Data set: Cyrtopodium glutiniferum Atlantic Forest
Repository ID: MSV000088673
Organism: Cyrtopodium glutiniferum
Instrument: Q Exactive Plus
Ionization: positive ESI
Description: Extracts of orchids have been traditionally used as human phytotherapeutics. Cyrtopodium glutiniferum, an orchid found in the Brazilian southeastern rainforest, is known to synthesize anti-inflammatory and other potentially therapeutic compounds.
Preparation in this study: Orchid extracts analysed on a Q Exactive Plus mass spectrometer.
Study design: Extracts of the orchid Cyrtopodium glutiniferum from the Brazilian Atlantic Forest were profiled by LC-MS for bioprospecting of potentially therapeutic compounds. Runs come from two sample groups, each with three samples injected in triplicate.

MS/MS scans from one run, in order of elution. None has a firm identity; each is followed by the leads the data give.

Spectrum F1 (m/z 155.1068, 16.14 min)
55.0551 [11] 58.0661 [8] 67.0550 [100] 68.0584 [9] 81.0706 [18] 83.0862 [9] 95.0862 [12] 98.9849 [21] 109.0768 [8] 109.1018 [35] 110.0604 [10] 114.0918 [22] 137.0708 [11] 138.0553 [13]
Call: Likely formula C9H14O2 ([M+H]+, ion C9H15O2+).
Peak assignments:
- 109.1018 = C8H13+ (CH2O2 lost)
- 95.0862 = C7H11+ (C2H4O2 lost)
- 83.0862 = C6H11+ (C3H4O2 lost)
- 81.0706 = C6H9+ (C3H6O2 lost)
- 67.0550 = C5H7+ (C4H8O2 lost)
- 55.0551 = C4H7+

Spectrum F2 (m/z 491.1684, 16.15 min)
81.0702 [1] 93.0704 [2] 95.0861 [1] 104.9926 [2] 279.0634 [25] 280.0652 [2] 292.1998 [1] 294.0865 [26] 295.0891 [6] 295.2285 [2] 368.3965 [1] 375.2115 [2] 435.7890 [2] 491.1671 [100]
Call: Likely formula C26H28O8 ([M+Na]+, ion C26H28NaO8+).

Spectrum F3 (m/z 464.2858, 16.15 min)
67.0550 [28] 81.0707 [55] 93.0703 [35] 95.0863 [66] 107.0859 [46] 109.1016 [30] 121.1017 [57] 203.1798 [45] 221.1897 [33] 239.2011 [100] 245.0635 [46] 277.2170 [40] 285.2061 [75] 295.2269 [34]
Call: Likely formula C22H38O9 ([M+NH4]+, ion C22H42NO9+). Another ion of the same compound would help confirm this.
Peak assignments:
- 239.2011 = C15H27O2+
- 203.1798 = C15H23+
- 121.1017 = C9H13+
- 109.1016 = C8H13+
- 107.0859 = C8H11+
- 95.0863 = C7H11+
- 93.0703 = C7H9+
- 81.0707 = C6H9+
- 67.0550 = C5H7+

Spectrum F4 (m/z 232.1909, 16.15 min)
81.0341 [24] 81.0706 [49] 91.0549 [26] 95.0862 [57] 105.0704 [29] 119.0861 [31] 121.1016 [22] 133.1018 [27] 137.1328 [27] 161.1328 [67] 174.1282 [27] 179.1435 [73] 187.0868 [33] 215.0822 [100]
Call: Ion formula probably C12H26NO3+.
Peak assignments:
- 179.1435 = C12H19O+ (2 H2O + NH3 lost)
- 161.1328 = C12H17+ (H9NO3 lost)
- 137.1328 = C10H17+ (C2H9NO3 lost)
- 133.1018 = C10H13+ (C2H13NO3 lost)
- 121.1016 = C9H13+
- 119.0861 = C9H11+
- 105.0704 = C8H9+
- 95.0862 = C7H11+
- 91.0549 = C7H7+
- 81.0706 = C6H9+
- 81.0341 = C5H5O+

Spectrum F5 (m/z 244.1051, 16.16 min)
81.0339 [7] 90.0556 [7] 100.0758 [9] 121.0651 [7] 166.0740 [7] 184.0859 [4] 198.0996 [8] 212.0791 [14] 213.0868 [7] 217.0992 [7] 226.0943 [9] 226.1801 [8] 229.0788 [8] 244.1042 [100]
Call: Mass differences fit H2O to 226.0943, CH4O to 212.0791, CH2O2 to 198.0996. Low-mass fragments fit 121.0651 C8H9O+, 100.0758 C5H10NO+, 90.0556 C3H8NO2+, 81.0339 C5H5O+. No confident formula. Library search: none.

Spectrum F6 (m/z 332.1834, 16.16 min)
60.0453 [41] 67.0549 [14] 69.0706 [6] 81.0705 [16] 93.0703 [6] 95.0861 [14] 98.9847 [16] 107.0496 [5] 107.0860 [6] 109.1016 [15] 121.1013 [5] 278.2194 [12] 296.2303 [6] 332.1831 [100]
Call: Low-mass fragments fit 121.1013 C9H13+, 109.1016 C8H13+, 107.0860 C8H11+, 107.0496 C7H7O+, 95.0861 C7H11+, 93.0703 C7H9+, 81.0705 C6H9+, 69.0706 C5H9+, 67.0549 C5H7+. No confident formula. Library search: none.

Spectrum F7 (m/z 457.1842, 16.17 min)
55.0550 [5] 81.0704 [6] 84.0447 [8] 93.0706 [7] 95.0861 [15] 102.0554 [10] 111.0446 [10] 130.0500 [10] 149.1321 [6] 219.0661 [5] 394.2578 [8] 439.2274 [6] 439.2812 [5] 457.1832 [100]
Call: Ion formula probably C23H30NaO8+. A better scan would help confirm this.

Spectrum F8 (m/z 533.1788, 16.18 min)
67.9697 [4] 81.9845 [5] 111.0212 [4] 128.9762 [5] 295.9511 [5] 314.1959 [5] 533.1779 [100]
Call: Ion formula C28H30NaO9+; adduct and structure open. Another ion of the same compound would help confirm this.
